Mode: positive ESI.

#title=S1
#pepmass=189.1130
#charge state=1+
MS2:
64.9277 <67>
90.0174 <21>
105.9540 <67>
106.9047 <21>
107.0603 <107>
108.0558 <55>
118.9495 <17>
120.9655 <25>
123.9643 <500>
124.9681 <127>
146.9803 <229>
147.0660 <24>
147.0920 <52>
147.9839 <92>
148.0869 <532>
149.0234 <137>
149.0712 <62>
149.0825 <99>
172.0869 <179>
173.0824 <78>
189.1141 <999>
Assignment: The ion is C10H13N4+. This scan alone may not settle the call. tR 9.1 min.

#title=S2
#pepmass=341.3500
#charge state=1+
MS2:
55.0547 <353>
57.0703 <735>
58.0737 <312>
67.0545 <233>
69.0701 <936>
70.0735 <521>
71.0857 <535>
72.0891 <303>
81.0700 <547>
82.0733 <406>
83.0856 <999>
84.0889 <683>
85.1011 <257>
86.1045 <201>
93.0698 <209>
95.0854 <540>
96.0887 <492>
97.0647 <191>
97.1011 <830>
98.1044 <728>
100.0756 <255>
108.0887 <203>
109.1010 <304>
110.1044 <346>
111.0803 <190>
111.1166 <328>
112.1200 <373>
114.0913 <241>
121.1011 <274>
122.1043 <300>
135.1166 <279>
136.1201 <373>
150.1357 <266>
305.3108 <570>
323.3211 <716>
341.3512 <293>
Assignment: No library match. Formula: undetermined. By mass alone: 135.1166 C10H15+, 121.1011 C9H13+, 114.0913 C6H12NO+, 111.1166 C8H15+, 111.0803 C7H11O+, 109.1010 C8H13+, 100.0756 C5H10NO+, 97.1011 C7H13+, 97.0647 C6H9O+, 95.0854 C7H11+, 93.0698 C7H9+, 85.1011 C6H13+, 83.0856 C6H11+, 81.0700 C6H9+, 71.0857 C5H11+, 69.0701 C5H9+, 67.0545 C5H7+, 57.0703 C4H9+, 55.0547 C4H7+. tR 9.0 min.

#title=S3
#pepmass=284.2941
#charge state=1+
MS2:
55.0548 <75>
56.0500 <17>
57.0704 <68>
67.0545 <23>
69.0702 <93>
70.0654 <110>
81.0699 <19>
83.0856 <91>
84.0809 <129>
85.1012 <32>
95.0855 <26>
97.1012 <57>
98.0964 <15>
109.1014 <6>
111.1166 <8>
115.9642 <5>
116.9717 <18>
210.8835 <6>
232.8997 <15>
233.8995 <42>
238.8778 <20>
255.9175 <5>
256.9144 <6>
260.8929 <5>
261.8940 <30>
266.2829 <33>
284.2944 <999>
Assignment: C18H38NO+; most likely C18H37NO as [M+H]+. No structure assigned. Estimated probability 0.89. tR 9.1 min.
Assigned peaks: 284.2944 precursor | 111.1166 C8H15+ | 109.1014 C8H13+ | 98.0964 C6H12N+ | 97.1012 C7H13+ | 95.0855 C7H11+ | 85.1012 C6H13+ | 84.0809 C5H10N+ | 83.0856 C6H11+ | 81.0699 C6H9+ | 70.0654 C4H8N+ | 69.0702 C5H9+ | 67.0545 C5H7+ | 57.0704 C4H9+ | 56.0500 C3H6N+ | 55.0548 C4H7+
Candidates for C18H37NO [M+H]+, with the chance of each: N-octadecylidenehydroxylamine, CCCCCCCCCCCCCCCCCC=NO: 0.18 | something else: 0.82

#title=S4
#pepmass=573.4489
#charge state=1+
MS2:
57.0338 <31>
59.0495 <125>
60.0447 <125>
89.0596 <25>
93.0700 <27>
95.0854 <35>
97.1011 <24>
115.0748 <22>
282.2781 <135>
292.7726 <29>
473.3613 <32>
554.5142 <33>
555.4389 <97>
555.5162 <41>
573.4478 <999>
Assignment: Tentative composition C34H62NaO5+. This scan alone may not settle the call. Estimated probability 0.68. tR 9.2 min.
Assigned peaks: 573.4478 precursor | 555.4389 C34H60NaO4+ (H2O lost) | 473.3613 C28H50NaO4+ | 115.0748 C6H11O2+ | 97.1011 C7H13+ | 95.0854 C7H11+ | 93.0700 C7H9+ | 59.0495 C3H7O+ | 57.0338 C3H5O+

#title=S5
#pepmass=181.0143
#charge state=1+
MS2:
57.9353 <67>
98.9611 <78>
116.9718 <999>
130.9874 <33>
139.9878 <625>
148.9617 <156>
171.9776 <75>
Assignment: Reads as inorganic or metal-containing ion. Estimated probability 0.80. tR 9.1 min.

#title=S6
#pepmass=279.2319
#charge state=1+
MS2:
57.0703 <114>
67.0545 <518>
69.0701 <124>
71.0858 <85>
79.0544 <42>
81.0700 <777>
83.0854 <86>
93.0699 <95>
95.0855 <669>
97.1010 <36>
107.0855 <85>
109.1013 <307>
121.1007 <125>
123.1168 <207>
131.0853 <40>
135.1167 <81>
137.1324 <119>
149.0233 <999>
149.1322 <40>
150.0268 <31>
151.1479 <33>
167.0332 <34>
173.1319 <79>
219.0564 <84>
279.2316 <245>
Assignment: The ion is C18H31O2+. May be an in-source fragment. Estimated probability 1.00. tR 9.1 min.
Assigned peaks: 279.2316 precursor | 137.1324 C10H17+ | 135.1167 C10H15+ | 131.0853 C10H11+ | 123.1168 C9H15+ | 121.1007 C9H13+ | 109.1013 C8H13+ | 107.0855 C8H11+ | 95.0855 C7H11+ | 93.0699 C7H9+ | 83.0854 C6H11+ | 81.0700 C6H9+ | 79.0544 C6H7+ | 71.0858 C5H11+ | 69.0701 C5H9+ | 67.0545 C5H7+ | 57.0703 C4H9+

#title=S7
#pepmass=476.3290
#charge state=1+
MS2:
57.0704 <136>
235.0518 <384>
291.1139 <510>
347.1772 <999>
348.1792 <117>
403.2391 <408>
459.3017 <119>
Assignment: Tentatively bis(2,4-ditert-butylphenyl) hydrogen phosphite, CC(C)(C)c1ccc(OP(O)Oc2ccc(C(C)(C)C)cc2C(C)(C)C)c(C(C)(C)C)c1 (C28H43O3P, [M+NH4]+). Likely class: Benzene and substituted derivatives. Estimated probability 0.58. tR 9.2 min.
Assigned peaks: 459.3017 C28H44O3P+ (NH3 lost) | 403.2391 C24H36O3P+ (C4H11N lost) | 347.1772 C20H28O3P+ | 291.1139 C16H20O3P+ | 235.0518 C12H12O3P+ | 57.0704 C4H9+
Candidates for C28H43O3P [M+NH4]+, with the chance of each: bis(2,4-ditert-butylphenyl) hydrogen phosphite, CC(C)(C)c1ccc(OP(O)Oc2ccc(C(C)(C)C)cc2C(C)(C)C)c(C(C)(C)C)c1: 0.58 | something else: 0.42

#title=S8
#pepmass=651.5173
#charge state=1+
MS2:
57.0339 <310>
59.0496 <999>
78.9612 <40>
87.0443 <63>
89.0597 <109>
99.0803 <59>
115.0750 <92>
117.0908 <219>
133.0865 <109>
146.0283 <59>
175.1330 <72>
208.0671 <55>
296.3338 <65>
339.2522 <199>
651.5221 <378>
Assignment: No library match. Formula: undetermined. By mass alone: 133.0865 C6H13O3+, 117.0908 C6H13O2+, 99.0803 C6H11O+, 89.0597 C4H9O2+, 87.0443 C4H7O2+, 59.0496 C3H7O+, 57.0339 C3H5O+. tR 9.2 min.

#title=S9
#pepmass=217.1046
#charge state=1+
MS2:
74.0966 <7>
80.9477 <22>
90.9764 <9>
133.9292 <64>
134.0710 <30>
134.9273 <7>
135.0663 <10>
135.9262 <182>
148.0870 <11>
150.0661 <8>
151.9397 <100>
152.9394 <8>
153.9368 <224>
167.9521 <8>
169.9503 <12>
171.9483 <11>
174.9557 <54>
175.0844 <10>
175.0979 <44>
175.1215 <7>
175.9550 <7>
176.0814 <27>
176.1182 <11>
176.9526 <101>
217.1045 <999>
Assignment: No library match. Formula: undetermined. By mass alone: 148.0870 C8H10N3+, 134.0710 C7H8N3+. tR 9.1 min.

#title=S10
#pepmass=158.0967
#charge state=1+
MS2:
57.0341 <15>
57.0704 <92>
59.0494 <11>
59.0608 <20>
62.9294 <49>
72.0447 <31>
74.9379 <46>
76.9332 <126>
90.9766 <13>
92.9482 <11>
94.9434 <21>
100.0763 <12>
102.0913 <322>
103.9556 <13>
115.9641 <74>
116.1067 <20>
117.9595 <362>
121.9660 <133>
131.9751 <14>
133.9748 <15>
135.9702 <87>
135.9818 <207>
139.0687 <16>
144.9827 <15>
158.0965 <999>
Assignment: Reads as inorganic or metal-containing ion. This scan alone may not settle the call. Estimated probability 0.78. tR 9.1 min.

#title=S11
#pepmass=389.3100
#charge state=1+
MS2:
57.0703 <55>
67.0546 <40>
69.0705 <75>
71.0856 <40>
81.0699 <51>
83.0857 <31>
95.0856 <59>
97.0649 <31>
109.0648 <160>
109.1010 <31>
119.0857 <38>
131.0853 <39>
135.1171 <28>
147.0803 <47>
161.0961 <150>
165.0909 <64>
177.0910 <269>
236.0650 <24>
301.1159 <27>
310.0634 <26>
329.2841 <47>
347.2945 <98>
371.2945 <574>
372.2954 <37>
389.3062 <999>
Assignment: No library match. Formula: undetermined. By mass alone: 131.0853 C10H11+, 119.0857 C9H11+, 109.1010 C8H13+, 109.0648 C7H9O+, 97.0649 C6H9O+, 95.0856 C7H11+, 83.0857 C6H11+, 81.0699 C6H9+, 71.0856 C5H11+, 69.0705 C5H9+, 67.0546 C5H7+, 57.0703 C4H9+. tR 9.1 min.

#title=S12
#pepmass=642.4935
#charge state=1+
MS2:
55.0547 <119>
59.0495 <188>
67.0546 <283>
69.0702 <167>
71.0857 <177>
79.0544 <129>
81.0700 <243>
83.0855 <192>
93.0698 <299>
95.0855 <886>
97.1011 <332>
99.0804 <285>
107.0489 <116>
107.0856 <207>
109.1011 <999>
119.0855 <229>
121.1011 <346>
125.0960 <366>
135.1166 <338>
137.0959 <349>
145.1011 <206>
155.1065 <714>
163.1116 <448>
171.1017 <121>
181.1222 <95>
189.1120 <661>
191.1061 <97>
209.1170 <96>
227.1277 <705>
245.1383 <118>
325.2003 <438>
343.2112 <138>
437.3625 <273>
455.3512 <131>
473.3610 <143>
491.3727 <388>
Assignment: C36H68NO8+; most likely C36H64O8 as [M+NH4]+. No structure assigned. Estimated probability 0.89. tR 9.2 min.
Assigned peaks: 437.3625 C27H49O4+ | 343.2112 C18H31O6+ | 325.2003 C18H29O5+ | 245.1383 C12H21O5+ | 227.1277 C12H19O4+ | 209.1170 C12H17O3+ | 191.1061 C12H15O2+ | 189.1120 C9H17O4+ | 181.1222 C11H17O2+ | 171.1017 C9H15O3+ | 163.1116 C11H15O+ | 155.1065 C9H15O2+ | 145.1011 C11H13+ | 137.0959 C9H13O+ | 135.1166 C10H15+ | 125.0960 C8H13O+ | 121.1011 C9H13+ | 119.0855 C9H11+ | 109.1011 C8H13+ | 107.0856 C8H11+ | 107.0489 C7H7O+ | 99.0804 C6H11O+ | 97.1011 C7H13+ | 95.0855 C7H11+ | 93.0698 C7H9+ | 83.0855 C6H11+ | 81.0700 C6H9+ | 79.0544 C6H7+ | 71.0857 C5H11+ | 69.0702 C5H9+ | 67.0546 C5H7+ | 59.0495 C3H7O+ | 55.0547 C4H7+

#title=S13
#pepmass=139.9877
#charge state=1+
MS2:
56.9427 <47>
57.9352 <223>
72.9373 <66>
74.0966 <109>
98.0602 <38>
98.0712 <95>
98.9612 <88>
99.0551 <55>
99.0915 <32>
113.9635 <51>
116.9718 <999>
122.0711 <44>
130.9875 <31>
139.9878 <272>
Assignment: Reads as nickel adduct ion (NiC4H6N2+). Estimated probability 0.60. tR 9.1 min.

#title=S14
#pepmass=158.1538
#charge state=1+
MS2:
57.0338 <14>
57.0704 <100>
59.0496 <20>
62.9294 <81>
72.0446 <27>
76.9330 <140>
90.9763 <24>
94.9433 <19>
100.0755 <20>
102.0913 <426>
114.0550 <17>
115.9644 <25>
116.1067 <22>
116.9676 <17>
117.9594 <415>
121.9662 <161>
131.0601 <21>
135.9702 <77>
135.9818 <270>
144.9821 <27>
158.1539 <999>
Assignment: C9H20NO+; most likely C9H19NO as [M+H]+. No structure assigned. tR 9.2 min.

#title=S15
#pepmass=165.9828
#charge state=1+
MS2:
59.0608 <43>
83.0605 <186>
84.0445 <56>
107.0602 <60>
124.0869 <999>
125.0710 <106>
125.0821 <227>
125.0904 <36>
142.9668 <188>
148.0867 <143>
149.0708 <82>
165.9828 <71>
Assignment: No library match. Formula: undetermined. tR 9.1 min.

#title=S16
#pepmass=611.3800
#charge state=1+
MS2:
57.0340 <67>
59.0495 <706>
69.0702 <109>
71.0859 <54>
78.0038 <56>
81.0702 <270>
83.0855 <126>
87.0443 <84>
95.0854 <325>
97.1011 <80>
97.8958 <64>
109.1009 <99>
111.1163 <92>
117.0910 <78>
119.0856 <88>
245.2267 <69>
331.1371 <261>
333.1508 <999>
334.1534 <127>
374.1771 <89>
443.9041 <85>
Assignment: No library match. Formula: undetermined. By mass alone: 119.0856 C9H11+, 117.0910 C6H13O2+, 111.1163 C8H15+, 109.1009 C8H13+, 97.1011 C7H13+, 95.0854 C7H11+, 87.0443 C4H7O2+, 83.0855 C6H11+, 81.0702 C6H9+, 71.0859 C5H11+, 69.0702 C5H9+, 59.0495 C3H7O+, 57.0340 C3H5O+. tR 9.2 min.

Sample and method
Organism or sample type: Mus musculus
Acquired on: Q Exactive
Sample metadata: method: C18 reverse phase, positive mode, Q Exactive; treatment: control (no sleep deprivation); material: serum; extract: methanol-water (4:1); health: healthy; strain: C57BL/6N
Project: ONR Primary - plasma
Keywords: sleep, GNPS, plasma, metabolomics
Accession: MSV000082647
